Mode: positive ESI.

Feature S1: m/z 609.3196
"72.0811","46" (C4H10N+)
"85.0286","4" (C4H5O2+)
"87.0443","4"
"89.0598","35" (C4H9O2+)
"133.0858","15" (C6H13O3+)
"166.0867","13" (C9H12NO2+)
"265.1539","18" (C14H21N2O3+)
"283.0964","8"
"299.0885","13"
"301.0702","100"
"302.0729","13"
"309.1123","8"
"463.1237","9"
"609.3214","40" (C26H46N6NaO9+ precursor)
-> [M+Na]+ of C26H46N6O9; best candidate, uncertain: desmethylenylnocardamine, O=C1CCC(=O)N(O)CCCCCNC(=O)CCC(=O)N(O)CCCCNC(=O)CCC(=O)N(O)CCCCCN1. This scan alone may not settle the call. Eluted at 1.4 min.
Ranked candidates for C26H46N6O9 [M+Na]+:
  desmethylenylnocardamine, O=C1CCC(=O)N(O)CCCCCNC(=O)CCC(=O)N(O)CCCCNC(=O)CCC(=O)N(O)CCCCCN1 (63%)
  none of these (37%)

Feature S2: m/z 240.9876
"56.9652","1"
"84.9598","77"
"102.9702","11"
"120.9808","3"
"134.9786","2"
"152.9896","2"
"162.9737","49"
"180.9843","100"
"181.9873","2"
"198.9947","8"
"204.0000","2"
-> Reads as inorganic or metal-containing ion. This scan alone may not settle the call. Eluted at 1.0 min.

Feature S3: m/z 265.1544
"55.0547","5" (C4H7+)
"61.0111","2"
"72.0810","100" (C4H10N+)
"73.0843","2"
"120.0807","11" (C8H10N+)
"166.0862","15" (C9H12NO2+ loss of C5H9NO)
"204.9644","5"
"206.1175","15" (C12H16NO2+ loss of C2H5NO)
"265.1550","2" (C14H21N2O3+ precursor)
-> [M+H]+ of C14H20N2O3; probably Valylphenylalanine, CC(C)C(N)C(=O)NC(Cc1ccccc1)C(=O)O or a near isomer. Likely class: Carboxylic acids and derivatives. Eluted at 1.2 min.
Ranked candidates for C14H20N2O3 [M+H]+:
  Valylphenylalanine, CC(C)C(N)C(=O)NC(Cc1ccccc1)C(=O)O (76%)
  none of these (24%)

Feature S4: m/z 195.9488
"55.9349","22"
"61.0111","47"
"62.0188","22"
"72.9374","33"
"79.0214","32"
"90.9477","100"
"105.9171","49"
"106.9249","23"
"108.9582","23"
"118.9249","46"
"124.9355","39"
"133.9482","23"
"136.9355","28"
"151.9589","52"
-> Reads as inorganic or metal-containing ion. Eluted at 1.0 min.

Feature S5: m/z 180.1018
"61.0111","9"
"79.0215","5"
"84.9598","62"
"102.9703","10"
"120.9809","5"
"121.0648","38" (C8H9O+ loss of C2H5NO)
"135.0804","4" (C9H11O+ loss of CH3NO)
"150.9515","4"
"151.0757","5" (C9H11O2+ loss of CH3N)
"152.1071","100" (C9H14NO+ loss of CO)
"153.1113","3"
"157.0111","28"
"162.9736","7"
"180.1019","76" (C10H14NO2+ precursor)
-> [M+H]+ of C10H13NO2; best candidate, uncertain: fusaric acid, CCCCc1ccc(C(=O)O)nc1. Eluted at 1.4 min.
Ranked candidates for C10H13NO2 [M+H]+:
  fusaric acid, CCCCc1ccc(C(=O)O)nc1 (54%)
  none of these (46%)

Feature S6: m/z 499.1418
"87.0443","8" (C4H7O2+)
"89.0599","13" (C4H9O2+)
"99.0441","7" (C5H7O2+)
"133.0860","5" (C6H13O3+)
"155.0701","5" (C8H11O3+)
"163.0392","2" (C9H7O3+)
"183.1109","5"
"193.0956","3"
"204.0395","8" (C9H9NaO4+•)
"253.1152","6"
"267.1314","3"
"317.0847","14" (C11H18NaO9+)
"339.1155","13"
"499.1422","100" (C20H28NaO13+ precursor)
-> C20H28NaO13+; most likely C20H28O13 as [M+Na]+. No structure assigned. This scan alone may not settle the call. Eluted at 1.0 min.

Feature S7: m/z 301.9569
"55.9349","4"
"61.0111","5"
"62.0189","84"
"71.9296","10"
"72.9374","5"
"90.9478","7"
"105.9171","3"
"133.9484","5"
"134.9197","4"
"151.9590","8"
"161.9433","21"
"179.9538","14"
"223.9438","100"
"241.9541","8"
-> Reads as inorganic or metal-containing ion. Eluted at 1.0 min.

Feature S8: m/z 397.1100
"79.0215","4"
"92.8985","3"
"123.0218","3"
"145.0507","4"
"185.0423","100" (C6H10NaO5+)
"189.0546","6" (C11H9O3+)
"219.8777","3"
"231.1021","14" (C14H15O3+)
"235.0574","45" (C10H12NaO5+)
"397.1105","70" (C16H22NaO10+ precursor)
-> Tentatively 1-O-(3,4,5-Trimethoxybenzoyl)-b-D-glucopyranoside, COc1cc(C(=O)OC2OC(CO)C(O)C(O)C2O)cc(OC)c1OC or a related isomer (C16H22O10, [M+Na]+). Eluted at 1.0 min.
Ranked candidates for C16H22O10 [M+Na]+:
  1-O-(3,4,5-Trimethoxybenzoyl)-b-D-glucopyranoside, COc1cc(C(=O)OC2OC(CO)C(O)C(O)C2O)cc(OC)c1OC (55%)
  none of these (45%)

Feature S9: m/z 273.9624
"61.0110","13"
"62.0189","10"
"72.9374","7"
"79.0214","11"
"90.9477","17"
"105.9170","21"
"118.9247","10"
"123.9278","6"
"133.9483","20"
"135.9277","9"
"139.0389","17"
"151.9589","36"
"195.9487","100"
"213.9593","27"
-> Reads as inorganic or metal-containing ion. Eluted at 1.2 min.

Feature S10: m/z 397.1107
"79.0218","10"
"85.0288","7" (C4H5O2+)
"91.9264","6"
"121.1012","9" (C9H13+)
"163.1486","24" (C12H19+)
"177.0555","7" (C10H9O3+)
"185.0422","100" (C6H10NaO5+)
"189.0547","24" (C11H9O3+)
"190.0583","9"
"199.1699","24"
"231.1023","26" (C14H15O3+)
"235.0585","44" (C10H12NaO5+)
"243.0633","9" (C12H12NaO4+)
"397.1096","61" (C16H22NaO10+ precursor)
-> Tentatively 1-O-(3,4,5-Trimethoxybenzoyl)-b-D-glucopyranoside, COc1cc(C(=O)OC2OC(CO)C(O)C(O)C2O)cc(OC)c1OC or a related isomer (C16H22O10, [M+Na]+). Eluted at 1.4 min.
Ranked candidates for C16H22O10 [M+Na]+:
  1-O-(3,4,5-Trimethoxybenzoyl)-b-D-glucopyranoside, COc1cc(C(=O)OC2OC(CO)C(O)C(O)C2O)cc(OC)c1OC (52%)
  none of these (48%)

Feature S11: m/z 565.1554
"61.0289","1"
"73.0287","11" (C3H5O2+)
"85.0284","2"
"89.0598","7" (C4H9O2+)
"133.0859","3"
"287.0547","100" (C15H11O6+)
"288.0581","10"
"315.0844","1"
"379.0804","1"
"409.0916","2"
"427.1028","2"
"433.1129","5" (C21H21O10+)
-> Tentatively Kaempferol 3-xylosyl-(1->2)-rhamnoside, CC1OC(Oc2c(-c3ccc(O)cc3)oc3cc(O)cc(O)c3c2=O)C(OC2OCC(O)C(O)C2O)C(O)C1O or a related isomer (C26H28O14, [M+H]+). Likely class: Flavonoids. Eluted at 1.0 min.

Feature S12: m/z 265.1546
"55.0548","5" (C4H7+)
"61.0111","6"
"62.0189","1"
"72.0811","100" (C4H10N+)
"73.0844","2"
"79.0214","1"
"116.9662","1"
"120.0808","10" (C8H10N+)
"166.0864","15" (C9H12NO2+ loss of C5H9NO)
"176.9696","3"
"204.9647","14"
"205.9651","2"
"265.1555","2" (C14H21N2O3+ precursor)
-> [M+H]+ of C14H20N2O3; probably Valylphenylalanine, CC(C)C(N)C(=O)NC(Cc1ccccc1)C(=O)O or a near isomer. Likely class: Carboxylic acids and derivatives. Eluted at 1.0 min.
Ranked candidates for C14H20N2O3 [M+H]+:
  Valylphenylalanine, CC(C)C(N)C(=O)NC(Cc1ccccc1)C(=O)O (76%)
  none of these (24%)

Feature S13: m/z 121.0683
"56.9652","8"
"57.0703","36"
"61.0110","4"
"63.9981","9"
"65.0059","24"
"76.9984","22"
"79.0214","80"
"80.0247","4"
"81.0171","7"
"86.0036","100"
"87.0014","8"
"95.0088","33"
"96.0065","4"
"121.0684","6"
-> Composition C5H13OS+; not identified further. This scan alone may not settle the call. Some main peaks are unassigned, so the spectrum may be mixed. Eluted at 1.1 min.

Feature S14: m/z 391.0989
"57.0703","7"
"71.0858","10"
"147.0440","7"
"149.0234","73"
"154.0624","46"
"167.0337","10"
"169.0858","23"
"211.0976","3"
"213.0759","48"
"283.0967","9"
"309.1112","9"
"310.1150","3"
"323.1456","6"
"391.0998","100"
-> By mass alone: 71.0858 C5H11+, 57.0703 C4H9+. Tentative formulas, best first: C15H23N2O6S2+ (score 0.20, explains 91%); C18H20ClN4O2S+ (score 0.16, explains 88%). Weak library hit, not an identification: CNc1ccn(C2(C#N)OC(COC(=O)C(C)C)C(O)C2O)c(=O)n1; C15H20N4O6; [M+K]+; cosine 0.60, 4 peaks. Eluted at 1.4 min.

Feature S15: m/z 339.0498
"58.0656","12"
"177.0546","10"
"235.0754","3"
"237.0543","5" (C15H9O3+)
"249.0538","3" (C16H9O3+ loss of C2H2O4)
"251.0339","3"
"253.0495","6" (C15H9O4+ loss of C3H2O3)
"263.0699","3"
"265.0488","13" (C16H9O4+ loss of C2H2O3)
"293.0444","9" (C17H9O5+ loss of CH2O2)
"295.0958","6"
"297.0901","3"
"321.0391","13"
"339.0502","100" (C18H11O7+ precursor)
-> C18H11O7+; most likely C18H10O7 as [M+H]+. No structure assigned. Eluted at 1.5 min.

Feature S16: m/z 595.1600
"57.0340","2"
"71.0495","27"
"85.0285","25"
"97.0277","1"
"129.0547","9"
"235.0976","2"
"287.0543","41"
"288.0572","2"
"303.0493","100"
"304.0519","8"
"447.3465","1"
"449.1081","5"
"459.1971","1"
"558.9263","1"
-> Tentative formulas, best first: C34H27O10+ (score 0.53, explains 90%); C22H31N2O17+ (score 0.20, explains 95%). The first would be C34H26O10 as [M+H]+. Under C34H27O10+: main product ions: 303.0493 C15H11O7+, 287.0543 C15H11O6+, 129.0547 C6H9O3+, 85.0285 C4H5O2+, 71.0495 C4H7O+. Eluted at 1.1 min.

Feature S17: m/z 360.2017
"69.0339","18" (C4H5O+)
"79.0546","8" (C6H7+)
"97.0287","13" (C5H5O2+)
"111.0439","27" (C6H7O2+)
"111.0804","100" (C7H11O+)
"163.1486","13" (C12H19+)
"171.0631","14"
"190.0865","16" (C11H12NO2+)
"205.0861","15"
"212.0687","20" (C10H12O5+•)
"223.0968","13"
"283.0551","32"
"315.0535","16"
"333.0644","17"
-> C17H30NO7+; most likely C17H26O7 as [M+NH4]+. No structure assigned. This scan alone may not settle the call. Eluted at 1.3 min.

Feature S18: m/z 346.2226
"91.0542","5" (C7H7+)
"119.0493","4" (C8H7O+)
"121.0651","4" (C8H9O+)
"135.0805","7" (C9H11O+)
"137.0597","82" (C8H9O2+)
"151.0388","6" (C8H7O3+)
"151.0753","6" (C9H11O2+)
"153.0915","8" (C9H13O2+)
"181.0859","100" (C10H13O3+)
"182.0900","7"
"283.0972","4"
"283.1535","71" (C15H23O5+ loss of C2H9NO)
"284.1572","5"
"309.1115","5"
-> Tentative composition C17H32NO6+. The call may need more than this one scan. Eluted at 1.2 min.

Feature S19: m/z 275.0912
"79.0213","12"
"93.0334","17" (C6H5O+ (*c1ccc(O)cc1))
"105.9169","8"
"107.0491","38" (C7H7O+ hydroxybenzyl)
"121.0283","8" (C7H5O2+)
"125.0599","17" (C7H9O2+)
"139.0390","100" (C7H7O3+)
"149.0599","26" (C9H9O2+)
"151.9589","8"
"153.0548","38" (C8H9O3+)
"189.0186","11"
"189.0544","21" (C11H9O3+ loss of C4H6O2)
"191.0707","12" (C11H11O3+ loss of C4H4O2)
"195.9485","20"
-> [M+H]+ of C15H14O5, probably Afzelechin, Oc1ccc(C2Oc3cc(O)cc(O)c3CC2O)cc1. Likely class: Flavonoids. Eluted at 1.5 min.
Ranked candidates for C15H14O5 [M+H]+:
  Afzelechin, Oc1ccc(C2Oc3cc(O)cc(O)c3CC2O)cc1 (81%)
  none of these (19%)

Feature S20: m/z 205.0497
"79.0213","4"
"84.9598","29"
"91.0541","3"
"102.9703","5"
"142.1227","20"
"147.0441","16" (C9H7O2+ loss of C2H2O2)
"162.0313","6"
"162.9735","5"
"175.0390","84" (C10H7O3+ loss of CH2O)
"176.0425","6"
"180.9843","13"
"190.0262","5"
"203.0340","3"
"205.0496","100" (C11H9O4+ precursor)
-> Tentative composition C11H9O4+. The call may need more than this one scan. Eluted at 1.3 min.

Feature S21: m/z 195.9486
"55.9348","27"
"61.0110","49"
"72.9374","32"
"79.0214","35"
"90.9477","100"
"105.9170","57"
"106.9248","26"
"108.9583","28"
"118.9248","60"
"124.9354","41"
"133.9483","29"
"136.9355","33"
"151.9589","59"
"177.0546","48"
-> Reads as inorganic or metal-containing ion. Eluted at 1.4 min.

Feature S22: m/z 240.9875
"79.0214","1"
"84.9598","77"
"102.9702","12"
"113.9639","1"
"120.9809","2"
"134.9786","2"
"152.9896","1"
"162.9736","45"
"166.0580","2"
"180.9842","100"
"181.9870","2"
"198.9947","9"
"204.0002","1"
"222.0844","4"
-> Reads as inorganic or metal-containing ion. Eluted at 1.5 min.

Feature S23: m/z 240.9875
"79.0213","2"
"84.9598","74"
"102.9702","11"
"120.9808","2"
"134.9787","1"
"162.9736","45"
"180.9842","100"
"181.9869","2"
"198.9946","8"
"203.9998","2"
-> Reads as inorganic or metal-containing ion. Eluted at 1.2 min.

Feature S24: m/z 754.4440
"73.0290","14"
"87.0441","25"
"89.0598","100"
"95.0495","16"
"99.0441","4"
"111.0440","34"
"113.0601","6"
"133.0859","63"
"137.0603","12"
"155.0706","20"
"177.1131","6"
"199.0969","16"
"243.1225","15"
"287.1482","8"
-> By mass alone: 155.0706 C8H11O3+, 137.0603 C8H9O2+, 113.0601 C6H9O2+, 95.0495 C6H7O+, 89.0598 C4H9O2+, 87.0441 C4H7O2+, 73.0290 C3H5O2+. Tentative formulas, best first: C32H68NO18+ (score 0.16, explains 93%). Eluted at 1.3 min.

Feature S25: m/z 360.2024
"79.0215","25"
"85.0286","14" (C4H5O2+)
"95.0492","11" (C6H7O+)
"111.0805","39" (C7H11O+)
"127.0390","100" (C6H7O3+)
"128.0427","12"
"163.0757","21" (C10H11O2+)
"179.0706","24" (C10H11O3+)
"197.0809","67" (C10H13O4+)
"197.1174","12" (C11H17O3+)
"198.0838","16"
"210.0278","16"
"219.0329","19"
"223.0307","17"
-> Tentative composition C17H30NO7+. This scan alone may not settle the call. Eluted at 1.0 min.

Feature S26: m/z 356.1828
"58.0656","21" (C3H8N+)
"79.0212","8"
"144.0808","26" (C10H10N+)
"165.0910","10" (C10H13O2+)
"177.0545","12" (C10H9O3+)
"189.0539","8" (C11H9O3+)
"192.1019","51" (C11H14NO2+)
"193.1043","5"
"195.0645","5" (C10H11O4+)
"212.1275","9" (C11H18NO3+)
"253.9968","5"
"296.1031","9" (C18H16O4+•)
"311.1273","28" (C19H19O4+ loss of C2H7N)
"356.1834","100" (C21H26NO4+ precursor)
-> Tentatively Menisperine, COc1ccc2c(c1O)-c1c(OC)c(OC)cc3c1C(C2)[N+](C)(C)CC3 or a related isomer (C21H26NO4, [M]+). Eluted at 1.5 min.

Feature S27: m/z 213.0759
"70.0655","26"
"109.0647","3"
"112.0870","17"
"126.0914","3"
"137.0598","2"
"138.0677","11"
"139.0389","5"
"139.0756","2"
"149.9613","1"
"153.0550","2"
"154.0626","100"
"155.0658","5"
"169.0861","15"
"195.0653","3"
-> Precursor loses CO2 to 169.0861. By mass alone: 70.0655 C4H8N+. Eluted at 1.0 min.

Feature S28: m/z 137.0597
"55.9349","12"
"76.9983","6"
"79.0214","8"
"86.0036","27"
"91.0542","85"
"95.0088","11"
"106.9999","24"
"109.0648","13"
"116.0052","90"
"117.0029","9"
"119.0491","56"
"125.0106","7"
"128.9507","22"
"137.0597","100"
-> Composition C8H9O2+; not identified further. This scan alone may not settle the call. Eluted at 1.5 min.

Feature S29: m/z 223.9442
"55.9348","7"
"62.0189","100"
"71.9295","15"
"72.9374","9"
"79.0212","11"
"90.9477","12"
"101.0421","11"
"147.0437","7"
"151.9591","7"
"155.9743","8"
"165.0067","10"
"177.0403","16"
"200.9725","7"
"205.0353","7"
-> Reads as inorganic or metal-containing ion. This scan alone may not settle the call. Eluted at 1.3 min.

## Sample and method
Mass spectrometer: Q-Exactive plus
Preparation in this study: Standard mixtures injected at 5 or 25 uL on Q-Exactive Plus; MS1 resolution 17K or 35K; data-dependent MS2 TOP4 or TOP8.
Dose: concentration level 1
Method: MS1 resolution 17K, TOP8
Material: NIH standard mixture
Run type: standard
Study: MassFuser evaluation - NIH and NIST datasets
